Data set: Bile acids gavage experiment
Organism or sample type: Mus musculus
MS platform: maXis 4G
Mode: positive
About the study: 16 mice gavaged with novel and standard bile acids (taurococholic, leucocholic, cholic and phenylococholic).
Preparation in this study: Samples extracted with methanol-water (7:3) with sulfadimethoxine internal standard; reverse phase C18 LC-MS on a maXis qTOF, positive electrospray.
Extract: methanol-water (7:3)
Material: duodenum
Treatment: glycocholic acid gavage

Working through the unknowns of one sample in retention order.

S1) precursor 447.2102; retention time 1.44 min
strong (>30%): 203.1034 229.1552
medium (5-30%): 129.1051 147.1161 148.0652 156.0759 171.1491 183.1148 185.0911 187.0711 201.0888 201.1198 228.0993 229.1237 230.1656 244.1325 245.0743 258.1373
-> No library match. No formula scored well.

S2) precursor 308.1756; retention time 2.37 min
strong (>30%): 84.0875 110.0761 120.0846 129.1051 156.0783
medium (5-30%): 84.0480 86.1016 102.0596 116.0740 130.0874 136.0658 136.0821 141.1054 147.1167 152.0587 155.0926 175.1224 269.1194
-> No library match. No formula scored well.

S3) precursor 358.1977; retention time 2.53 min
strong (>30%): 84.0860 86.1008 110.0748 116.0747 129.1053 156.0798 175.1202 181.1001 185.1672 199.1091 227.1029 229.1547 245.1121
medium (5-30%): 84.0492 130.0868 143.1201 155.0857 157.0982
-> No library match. No formula scored well. By mass alone: 157.0982 C7H13N2O2+, 155.0857 C12H11+, 130.0868 C6H12NO2+.

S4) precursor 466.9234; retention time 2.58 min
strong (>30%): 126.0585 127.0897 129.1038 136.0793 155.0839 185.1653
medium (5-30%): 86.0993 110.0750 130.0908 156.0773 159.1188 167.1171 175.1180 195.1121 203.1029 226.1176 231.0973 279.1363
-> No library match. No formula scored well. By mass alone: 156.0773 C6H10N3O2+.

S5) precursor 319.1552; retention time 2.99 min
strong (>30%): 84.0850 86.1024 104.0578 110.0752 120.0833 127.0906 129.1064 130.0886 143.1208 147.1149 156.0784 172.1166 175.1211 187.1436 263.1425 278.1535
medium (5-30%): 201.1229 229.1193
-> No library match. No formula scored well.

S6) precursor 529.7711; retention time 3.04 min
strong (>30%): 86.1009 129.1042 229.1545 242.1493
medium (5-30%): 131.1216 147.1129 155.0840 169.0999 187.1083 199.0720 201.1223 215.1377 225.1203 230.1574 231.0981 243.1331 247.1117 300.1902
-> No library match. No formula scored well. By mass alone: 147.1129 C6H15N2O2+.

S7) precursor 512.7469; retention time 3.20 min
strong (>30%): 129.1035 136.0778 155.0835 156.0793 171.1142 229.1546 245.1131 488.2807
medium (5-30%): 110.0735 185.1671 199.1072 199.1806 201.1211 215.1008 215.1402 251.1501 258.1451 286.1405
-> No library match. No formula scored well.

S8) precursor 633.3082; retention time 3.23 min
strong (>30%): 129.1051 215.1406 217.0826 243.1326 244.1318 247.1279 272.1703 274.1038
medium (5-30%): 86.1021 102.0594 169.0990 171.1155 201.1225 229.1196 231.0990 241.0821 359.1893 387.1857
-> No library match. No formula scored well.
